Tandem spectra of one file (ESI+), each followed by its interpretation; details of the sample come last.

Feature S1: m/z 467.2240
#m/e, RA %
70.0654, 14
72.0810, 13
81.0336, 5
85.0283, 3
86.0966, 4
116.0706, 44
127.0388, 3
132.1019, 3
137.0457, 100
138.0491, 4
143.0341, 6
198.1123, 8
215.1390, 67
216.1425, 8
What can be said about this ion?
Ion formula C19H35N2O11+; adduct and structure open. This ion alone may not settle the call. RT 0.5 min.
Peaks:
  70.0654: C4H8N+
  72.0810: C4H10N+
  81.0336: C5H5O+
  86.0966: C5H12N+
  116.0706: C5H10NO2+
  143.0341: C6H7O4+
  198.1123: C10H16NO3+
  215.1390: C10H19N2O3+

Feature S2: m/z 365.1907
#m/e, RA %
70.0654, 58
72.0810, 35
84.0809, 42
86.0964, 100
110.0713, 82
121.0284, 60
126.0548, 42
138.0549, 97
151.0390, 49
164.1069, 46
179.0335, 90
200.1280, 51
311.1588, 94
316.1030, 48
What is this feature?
Ion C15H29N2O8+, likely [M+H]+ of C15H28N2O8; structure open. This scan alone may not settle the call. RT 0.5 min.
Peaks:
  70.0654: C4H8N+
  72.0810: C4H10N+
  84.0809: C5H10N+
  86.0964: C5H12N+
  121.0284: C7H5O2+
  126.0548: C6H8NO2+
  138.0549: C7H8NO2+
  151.0390: C8H7O3+
  164.1069: C10H14NO+
  179.0335: C9H7O4+
  200.1280: C10H18NO3+
  311.1588: C15H23N2O5+

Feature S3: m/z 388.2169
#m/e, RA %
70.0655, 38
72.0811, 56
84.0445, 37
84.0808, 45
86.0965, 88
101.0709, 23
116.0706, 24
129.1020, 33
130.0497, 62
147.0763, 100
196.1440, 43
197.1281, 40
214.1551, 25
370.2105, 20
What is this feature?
Tentatively Gln-Leu-Gln, CC(C)CC(NC(=O)C(N)CCC(N)=O)C(=O)NC(CCC(N)=O)C(=O)O or a related isomer (C16H29N5O6, [M+H]+). Class: Polypeptides. RT 0.5 min.
Peaks:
  70.0655: C4H8N+
  72.0811: C4H10N+
  84.0445: C4H6NO+
  84.0808: C5H10N+
  86.0965: C5H12N+
  101.0709: C4H9N2O+
  116.0706: C5H10NO2+
  129.1020: C6H13N2O+
  130.0497: C5H8NO3+
  147.0763: C5H11N2O3+
  196.1440: C10H18N3O+
  197.1281: C10H17N2O2+
  214.1551: C10H20N3O2+
  370.2105: C16H28N5O5+
Candidates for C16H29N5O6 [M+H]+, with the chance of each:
  Gln-Leu-Gln, CC(C)CC(NC(=O)C(N)CCC(N)=O)C(=O)NC(CCC(N)=O)C(=O)O, p=0.39
  Gln-Ile-Gln, CCC(C)C(NC(=O)C(N)CCC(N)=O)C(=O)NC(CCC(N)=O)C(=O)O, p=0.06
  not listed, p=0.55

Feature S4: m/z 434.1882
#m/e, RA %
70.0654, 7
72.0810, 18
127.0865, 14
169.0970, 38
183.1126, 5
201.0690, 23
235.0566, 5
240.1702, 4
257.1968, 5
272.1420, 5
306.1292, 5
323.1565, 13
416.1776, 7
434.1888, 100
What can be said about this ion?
Ion C17H32N5O4S2+, likely [M+H]+ of C17H31N5O4S2; structure open. Class: Carboxylic acids and derivatives. RT 0.5 min.
Peaks:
  70.0654: C4H8N+
  72.0810: C4H10N+
  127.0865: C6H11N2O+
  169.0970: C8H13N2O2+
  183.1126: C9H15N2O2+
  240.1702: C12H22N3O2+
  257.1968: C12H25N4O2+
  272.1420: C12H22N3O2S+
  323.1565: C12H27N4O2S2+
  416.1776: C17H30N5O3S2+
  434.1888: C17H32N5O4S2+ (precursor)

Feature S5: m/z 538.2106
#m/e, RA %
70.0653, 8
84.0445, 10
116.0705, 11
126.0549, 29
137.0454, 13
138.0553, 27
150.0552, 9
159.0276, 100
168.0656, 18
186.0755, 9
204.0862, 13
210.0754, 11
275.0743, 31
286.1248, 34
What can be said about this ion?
Low-mass fragments fit 116.0705 C5H10NO2+, 84.0445 C4H6NO+, 70.0653 C4H8N+. Tentative formulas, best first: C22H36NO14+ (score 0.46, explains 100%). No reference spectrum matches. RT 0.5 min.

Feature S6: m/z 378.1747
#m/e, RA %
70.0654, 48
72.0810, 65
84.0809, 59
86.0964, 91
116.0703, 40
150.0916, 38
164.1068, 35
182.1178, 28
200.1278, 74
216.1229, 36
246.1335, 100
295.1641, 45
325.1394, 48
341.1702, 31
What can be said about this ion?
Precursor loses C5H8O4 to 246.1335, C6H10O5 to 216.1229. Tentative formulas, best first: C16H28NO9+ (score 0.65, explains 87%). Assuming C16H28NO9+: assigned ions: 246.1335 C11H20NO5+, 216.1229 C10H18NO4+, 200.1278 C10H18NO3+, 182.1178 C10H16NO2+, 164.1068 C10H14NO+, 150.0916 C9H12NO+. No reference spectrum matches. RT 0.5 min.

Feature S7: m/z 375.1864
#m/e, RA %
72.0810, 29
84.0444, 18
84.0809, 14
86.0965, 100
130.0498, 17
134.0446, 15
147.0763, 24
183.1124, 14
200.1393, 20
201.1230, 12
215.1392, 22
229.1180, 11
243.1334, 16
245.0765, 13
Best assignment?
Best ion formula, uncertain: C15H27N4O7+. RT 0.5 min.
Peaks:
  72.0810: C4H10N+
  84.0444: C4H6NO+
  84.0809: C5H10N+
  86.0965: C5H12N+
  130.0498: C5H8NO3+
  134.0446: C4H8NO4+
  147.0763: C5H11N2O3+
  183.1124: C9H15N2O2+
  200.1393: C9H18N3O2+
  201.1230: C9H17N2O3+
  215.1392: C10H19N2O3+
  229.1180: C10H17N2O4+
  243.1334: C11H19N2O4+
  245.0765: C9H13N2O6+

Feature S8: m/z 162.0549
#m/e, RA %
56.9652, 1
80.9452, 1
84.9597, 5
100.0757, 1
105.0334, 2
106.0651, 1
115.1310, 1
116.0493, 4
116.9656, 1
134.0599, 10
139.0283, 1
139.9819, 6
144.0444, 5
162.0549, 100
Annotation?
Ion C9H8NO2+, likely [M+H]+ of C9H7NO2; structure open. RT 0.5 min.
Peaks:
  105.0334: C7H5O+
  106.0651: C7H8N+
  116.0493: C8H6N+
  134.0599: C8H8NO+
  144.0444: C9H6NO+
  162.0549: C9H8NO2+ (precursor)
Candidates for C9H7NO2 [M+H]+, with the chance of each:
  2,4-Quinolinediol, Oc1cc(O)c2ccccc2n1, p=0.13
  2,3-dihydroisoquinoline-1,4-dione, O=C1CNC(=O)c2ccccc21, p=0.04
  quinoline-2,6-diol, Oc1ccc2nc(O)ccc2c1, p=0.03
  1,2-dihydroisoquinoline-3,4-dione, O=C1NCc2ccccc2C1=O, p=0.03
  not listed, p=0.77

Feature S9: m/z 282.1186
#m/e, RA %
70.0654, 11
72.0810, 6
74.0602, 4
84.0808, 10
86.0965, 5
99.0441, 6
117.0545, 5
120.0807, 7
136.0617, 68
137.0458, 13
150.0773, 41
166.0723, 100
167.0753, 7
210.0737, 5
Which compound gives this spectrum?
Ion C11H16N5O4+, likely [M+H]+ of C11H15N5O4; structure open. Class: Purine nucleosides. RT 0.5 min.
Peaks:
  70.0654: C4H8N+
  72.0810: C4H10N+
  74.0602: C3H8NO+
  84.0808: C5H10N+
  86.0965: C5H12N+
  99.0441: C5H7O2+
  117.0545: C5H9O3+
  120.0807: C8H10N+
  136.0617: C5H6N5+
  137.0458: C5H5N4O+
  150.0773: C6H8N5+
  166.0723: C6H8N5O+

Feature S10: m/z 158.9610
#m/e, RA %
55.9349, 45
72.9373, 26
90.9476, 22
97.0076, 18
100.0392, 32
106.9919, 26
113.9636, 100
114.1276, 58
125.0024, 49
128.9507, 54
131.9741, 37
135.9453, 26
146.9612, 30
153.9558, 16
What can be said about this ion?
Reads as inorganic or metal-containing ion. RT 0.5 min.

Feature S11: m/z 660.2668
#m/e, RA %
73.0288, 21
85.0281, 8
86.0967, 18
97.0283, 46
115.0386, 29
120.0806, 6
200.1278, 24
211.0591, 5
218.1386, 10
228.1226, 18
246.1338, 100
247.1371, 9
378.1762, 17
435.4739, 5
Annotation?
Low-mass fragments fit 120.0806 C8H10N+, 115.0386 C5H7O3+, 86.0967 C5H12N+, 85.0281 C4H5O2+, 73.0288 C3H5O2+. Often a marker: 86.0967 (leucine or isoleucine immonium); isomers are possible. Tentative formulas, best first: C26H46NO18+ (score 0.17, explains 94%). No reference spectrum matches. RT 0.5 min.

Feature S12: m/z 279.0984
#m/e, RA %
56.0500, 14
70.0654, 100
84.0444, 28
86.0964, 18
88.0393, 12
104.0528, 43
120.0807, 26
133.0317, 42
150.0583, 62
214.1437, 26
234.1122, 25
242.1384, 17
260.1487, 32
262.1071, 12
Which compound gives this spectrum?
[M+H]+ of C10H18N2O5S; probably gamma-Glutamylmethionine, CSCCC(NC(=O)CCC(N)C(=O)O)C(=O)O or a near isomer. Class: Carboxylic acids and derivatives. RT 0.5 min.
Peaks:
  56.0500: C3H6N+
  70.0654: C4H8N+
  84.0444: C4H6NO+
  86.0964: C5H12N+
  88.0393: C3H6NO2+
  104.0528: C4H10NS+
  120.0807: C8H10N+
  133.0317: C5H9O2S+
  150.0583: C5H12NO2S+
Candidates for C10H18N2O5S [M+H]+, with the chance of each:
  gamma-Glutamylmethionine, CSCCC(NC(=O)CCC(N)C(=O)O)C(=O)O, p=0.26
  not listed, p=0.74

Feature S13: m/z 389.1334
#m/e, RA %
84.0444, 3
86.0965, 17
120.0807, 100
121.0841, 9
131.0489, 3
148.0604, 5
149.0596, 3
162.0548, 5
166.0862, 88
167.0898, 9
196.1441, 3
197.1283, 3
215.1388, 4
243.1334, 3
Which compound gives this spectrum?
Low-mass fragments fit 120.0807 C8H10N+, 86.0965 C5H12N+. Often a marker: 120.0807 (phenylalanine immonium), 86.0965 (leucine or isoleucine immonium); isomers are possible. Formula: undetermined. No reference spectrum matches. RT 0.5 min.

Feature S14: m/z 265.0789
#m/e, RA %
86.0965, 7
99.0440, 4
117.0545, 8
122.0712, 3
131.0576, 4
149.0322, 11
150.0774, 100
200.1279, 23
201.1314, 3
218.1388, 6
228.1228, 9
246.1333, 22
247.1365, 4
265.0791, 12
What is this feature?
[M+Na]+ of C10H14N2O5; best candidate, uncertain: Thymidine, Cc1cn(C2CC(O)C(CO)O2)c(=O)[nH]c1=O. Class: Pyrimidine nucleosides. RT 0.5 min.
Peaks:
  86.0965: C5H12N+
  99.0440: C5H7O2+
  117.0545: C5H9O3+
  131.0576: C6H8N2Na+
  149.0322: C5H6N2NaO2+
  265.0791: C10H14N2NaO5+ (precursor)
Candidates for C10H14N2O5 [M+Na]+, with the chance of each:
  Thymidine, Cc1cn(C2CC(O)C(CO)O2)c(=O)[nH]c1=O, p=0.70
  CC=C1C(=O)NC(=O)N1C1CC(O)C(CO)O1, p=0.04
  CC(=O)C1=NC(=O)N(C2CC(O)C(CO)O2)C1, p=0.04
  not listed, p=0.22

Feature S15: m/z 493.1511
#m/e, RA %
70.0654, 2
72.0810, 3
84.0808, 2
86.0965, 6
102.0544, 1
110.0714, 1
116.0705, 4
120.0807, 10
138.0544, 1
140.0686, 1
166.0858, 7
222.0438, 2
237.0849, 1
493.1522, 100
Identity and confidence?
Low-mass fragments fit 120.0807 C8H10N+, 116.0705 C5H10NO2+, 102.0544 C4H8NO2+, 86.0965 C5H12N+, 84.0808 C5H10N+, 72.0810 C4H10N+, 70.0654 C4H8N+. Often a marker: 120.0807 (phenylalanine immonium), 86.0965 (leucine or isoleucine immonium), 84.0808 (lysine or pipecolate immonium); isomers are possible. Formula: undetermined. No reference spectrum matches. RT 0.5 min.

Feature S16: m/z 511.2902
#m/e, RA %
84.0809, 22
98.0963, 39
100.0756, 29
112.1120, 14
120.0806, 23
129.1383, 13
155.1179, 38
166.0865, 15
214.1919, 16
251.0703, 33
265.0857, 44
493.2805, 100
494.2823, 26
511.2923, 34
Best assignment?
Ion C28H39N4O5+, likely [M+H]+ of C28H38N4O5; structure open. RT 0.5 min.
Peaks:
  84.0809: C5H10N+
  98.0963: C6H12N+
  100.0756: C5H10NO+
  112.1120: C7H14N+
  120.0806: C8H10N+
  129.1383: C7H17N2+
  155.1179: C8H15N2O+
  166.0865: C9H12NO2+
  214.1919: C11H24N3O+
  251.0703: C16H11O3+
  265.0857: C17H13O3+
  493.2805: C28H37N4O4+
  511.2923: C28H39N4O5+ (precursor)

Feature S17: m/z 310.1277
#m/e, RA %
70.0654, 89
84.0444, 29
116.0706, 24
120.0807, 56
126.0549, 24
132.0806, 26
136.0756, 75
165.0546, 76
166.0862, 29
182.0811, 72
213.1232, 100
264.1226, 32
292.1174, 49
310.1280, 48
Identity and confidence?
Ion formula C15H20NO6+; adduct and structure open. Class: Carboxylic acids and derivatives. RT 0.6 min.
Peaks:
  70.0654: C4H8N+
  84.0444: C4H6NO+
  116.0706: C5H10NO2+
  120.0807: C8H10N+
  126.0549: C6H8NO2+
  132.0806: C9H10N+
  136.0756: C8H10NO+
  165.0546: C9H9O3+
  166.0862: C9H12NO2+
  182.0811: C9H12NO3+
  264.1226: C14H18NO4+
  292.1174: C15H18NO5+
  310.1280: C15H20NO6+ (precursor)

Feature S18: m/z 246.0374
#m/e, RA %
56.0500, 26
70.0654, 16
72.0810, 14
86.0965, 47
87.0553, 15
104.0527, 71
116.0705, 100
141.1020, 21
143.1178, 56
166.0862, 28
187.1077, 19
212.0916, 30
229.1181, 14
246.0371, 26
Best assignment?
Ion formula C10H9NNaO5+; adduct and structure open. This ion alone may not settle the call. Much of the strong signal is not assigned to this ion. RT 0.6 min.

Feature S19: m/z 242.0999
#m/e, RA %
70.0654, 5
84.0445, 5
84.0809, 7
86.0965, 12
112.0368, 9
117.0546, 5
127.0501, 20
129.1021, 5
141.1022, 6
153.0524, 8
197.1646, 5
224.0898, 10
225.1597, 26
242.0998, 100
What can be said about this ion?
Ion formula C9H17NNaO5+; adduct and structure open. RT 0.6 min.

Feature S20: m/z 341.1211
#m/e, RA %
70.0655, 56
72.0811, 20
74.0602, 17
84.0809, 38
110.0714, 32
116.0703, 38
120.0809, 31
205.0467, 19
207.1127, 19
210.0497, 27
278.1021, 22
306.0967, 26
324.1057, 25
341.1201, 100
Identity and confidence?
Tentatively histidyltyrosine, NC(Cc1cnc[nH]1)C(=O)NC(Cc1ccc(O)cc1)C(=O)O or a related isomer (C15H18N4O4, [M+Na]+). This scan alone may not settle the call. RT 0.6 min.
Peaks:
  70.0655: C4H8N+
  72.0811: C4H10N+
  74.0602: C3H8NO+
  84.0809: C5H10N+
  110.0714: C5H8N3+
  116.0703: C5H10NO2+
  120.0809: C8H10N+
  205.0467: C9H10NaO4+
  207.1127: C11H15N2O2+
  341.1201: C15H18N4NaO4+ (precursor)
Candidates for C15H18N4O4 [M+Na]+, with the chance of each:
  histidyltyrosine, NC(Cc1cnc[nH]1)C(=O)NC(Cc1ccc(O)cc1)C(=O)O, p=0.61
  not listed, p=0.39

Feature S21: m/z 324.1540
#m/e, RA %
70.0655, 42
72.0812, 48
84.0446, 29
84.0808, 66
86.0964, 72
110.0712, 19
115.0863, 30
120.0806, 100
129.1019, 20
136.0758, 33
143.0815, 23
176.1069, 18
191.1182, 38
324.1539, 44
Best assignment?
Tentatively Phe-Ala-Ser, CC(NC(=O)C(N)Cc1ccccc1)C(=O)NC(CO)C(=O)O or a related isomer (C15H21N3O5, [M+H]+). RT 0.6 min.
Peaks:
  70.0655: C4H8N+
  72.0812: C4H10N+
  84.0446: C4H6NO+
  84.0808: C5H10N+
  86.0964: C5H12N+
  110.0712: C5H8N3+
  115.0863: C5H11N2O+
  120.0806: C8H10N+
  129.1019: C6H13N2O+
  136.0758: C8H10NO+
  143.0815: C6H11N2O2+
  176.1069: C11H14NO+
  191.1182: C11H15N2O+
  324.1539: C15H22N3O5+ (precursor)

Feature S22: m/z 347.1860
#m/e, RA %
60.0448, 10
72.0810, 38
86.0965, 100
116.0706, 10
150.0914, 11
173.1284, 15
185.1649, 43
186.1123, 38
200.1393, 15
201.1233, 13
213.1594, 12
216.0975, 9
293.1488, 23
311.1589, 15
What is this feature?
Low-mass fragments fit 116.0706 C5H10NO2+, 86.0965 C5H12N+, 72.0810 C4H10N+, 60.0448 C2H6NO+. Often a marker: 86.0965 (leucine or isoleucine immonium); isomers are possible. Formula: undetermined. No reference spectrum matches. RT 0.6 min.

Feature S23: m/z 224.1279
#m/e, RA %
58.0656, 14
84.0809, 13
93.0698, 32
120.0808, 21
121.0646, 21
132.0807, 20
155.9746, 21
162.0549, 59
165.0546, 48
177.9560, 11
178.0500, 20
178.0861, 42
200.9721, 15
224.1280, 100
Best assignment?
Best ion formula, uncertain: C12H18NO3+. RT 0.6 min.
Peaks:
  58.0656: C3H8N+
  84.0809: C5H10N+
  93.0698: C7H9+
  120.0808: C8H10N+
  121.0646: C8H9O+
  132.0807: C9H10N+
  162.0549: C9H8NO2+
  165.0546: C9H9O3+
  178.0861: C10H12NO2+
  224.1280: C12H18NO3+ (precursor)

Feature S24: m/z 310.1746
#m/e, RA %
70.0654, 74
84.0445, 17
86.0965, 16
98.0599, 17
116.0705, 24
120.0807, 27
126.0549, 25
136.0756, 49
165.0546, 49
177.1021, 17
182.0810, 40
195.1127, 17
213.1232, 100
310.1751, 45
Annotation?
[M+H]+ of C15H23N3O4; probably Pro-Pro-Pro, O=C(O)C1CCCN1C(=O)C1CCCN1C(=O)C1CCCN1 or a near isomer. Class: Polypeptides. RT 0.6 min.
Peaks:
  70.0654: C4H8N+
  84.0445: C4H6NO+
  86.0965: C5H12N+
  98.0599: C5H8NO+
  116.0705: C5H10NO2+
  120.0807: C8H10N+
  126.0549: C6H8NO2+
  136.0756: C8H10NO+
  165.0546: C9H9O3+
  177.1021: C10H13N2O+
  182.0810: C9H12NO3+
  195.1127: C10H15N2O2+
  213.1232: C10H17N2O3+
  310.1751: C15H24N3O4+ (precursor)
Candidates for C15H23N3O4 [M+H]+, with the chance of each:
  Pro-Pro-Pro, O=C(O)C1CCCN1C(=O)C1CCCN1C(=O)C1CCCN1, p=0.73
  not listed, p=0.27

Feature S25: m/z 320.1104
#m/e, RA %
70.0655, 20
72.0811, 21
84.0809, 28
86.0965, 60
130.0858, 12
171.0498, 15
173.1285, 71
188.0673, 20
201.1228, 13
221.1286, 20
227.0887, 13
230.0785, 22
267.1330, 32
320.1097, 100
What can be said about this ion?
Ion C14H19NNaO6+, likely [M+Na]+ of C14H19NO6; structure open. RT 0.6 min.
Peaks:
  70.0655: C4H8N+
  72.0811: C4H10N+
  84.0809: C5H10N+
  86.0965: C5H12N+
  130.0858: C6H12NO2+
  188.0673: C9H11NNaO2+
  227.0887: C9H16NaO5+
  230.0785: C11H13NNaO3+
  320.1097: C14H19NNaO6+ (precursor)

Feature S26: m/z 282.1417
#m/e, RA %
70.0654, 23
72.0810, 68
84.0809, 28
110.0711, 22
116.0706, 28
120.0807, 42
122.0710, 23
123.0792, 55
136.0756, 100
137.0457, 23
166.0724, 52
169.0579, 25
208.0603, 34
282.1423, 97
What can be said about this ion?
Ion C11H21N3NaO4+, likely [M+Na]+ of C11H21N3O4; structure open. Class: Carboxylic acids and derivatives. This ion alone may not settle the call. RT 0.7 min.
Peaks:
  70.0654: C4H8N+
  72.0810: C4H10N+
  84.0809: C5H10N+
  110.0711: C5H8N3+
  116.0706: C5H10NO2+
  120.0807: C8H10N+
  122.0710: C6H8N3+
  136.0756: C8H10NO+
  169.0579: C5H10N2NaO3+
  282.1423: C11H21N3NaO4+ (precursor)

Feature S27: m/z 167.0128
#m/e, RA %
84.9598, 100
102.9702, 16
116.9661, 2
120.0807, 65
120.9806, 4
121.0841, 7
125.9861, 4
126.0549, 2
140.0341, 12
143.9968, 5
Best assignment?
Probably not a sample metabolite as such: calcium adduct ion, CaC5H7N2O2+. RT 0.7 min.

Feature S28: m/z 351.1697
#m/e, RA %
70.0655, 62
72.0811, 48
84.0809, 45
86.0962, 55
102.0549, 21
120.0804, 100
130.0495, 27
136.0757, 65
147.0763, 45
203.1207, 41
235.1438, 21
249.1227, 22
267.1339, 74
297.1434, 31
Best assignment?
Low-mass fragments fit 130.0495 C5H8NO3+, 120.0804 C8H10N+, 102.0549 C4H8NO2+, 86.0962 C5H12N+, 84.0809 C5H10N+, 72.0811 C4H10N+, 70.0655 C4H8N+. Often a marker: 120.0804 (phenylalanine immonium), 86.0962 (leucine or isoleucine immonium), 84.0809 (lysine or pipecolate immonium); isomers are possible. Formula: undetermined. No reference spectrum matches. RT 0.7 min.

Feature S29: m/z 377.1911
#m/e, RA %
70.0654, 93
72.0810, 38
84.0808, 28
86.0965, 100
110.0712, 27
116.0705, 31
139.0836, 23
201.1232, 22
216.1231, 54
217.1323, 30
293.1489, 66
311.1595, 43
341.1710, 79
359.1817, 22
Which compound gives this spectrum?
Best ion formula, uncertain: C16H29N2O8+. This scan alone may not settle the call. RT 0.7 min.
Peaks:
  70.0654: C4H8N+
  72.0810: C4H10N+
  84.0808: C5H10N+
  86.0965: C5H12N+
  116.0705: C5H10NO2+
  201.1232: C9H17N2O3+
  216.1231: C10H18NO4+
  217.1323: C13H17N2O+
  293.1489: C15H21N2O4+
  311.1595: C15H23N2O5+
  341.1710: C16H25N2O6+
  359.1817: C16H27N2O7+

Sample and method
Organism: Mus musculus
Mass spectrometer: Q Exactive
Study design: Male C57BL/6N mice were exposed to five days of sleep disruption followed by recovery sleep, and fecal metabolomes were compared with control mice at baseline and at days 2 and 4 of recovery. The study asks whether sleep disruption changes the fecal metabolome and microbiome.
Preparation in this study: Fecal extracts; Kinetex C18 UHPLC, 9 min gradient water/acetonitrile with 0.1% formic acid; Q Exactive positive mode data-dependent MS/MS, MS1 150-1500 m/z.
Method: C18 UHPLC, Q Exactive, positive mode
Material: feces
Strain: C57BL/6N
Title: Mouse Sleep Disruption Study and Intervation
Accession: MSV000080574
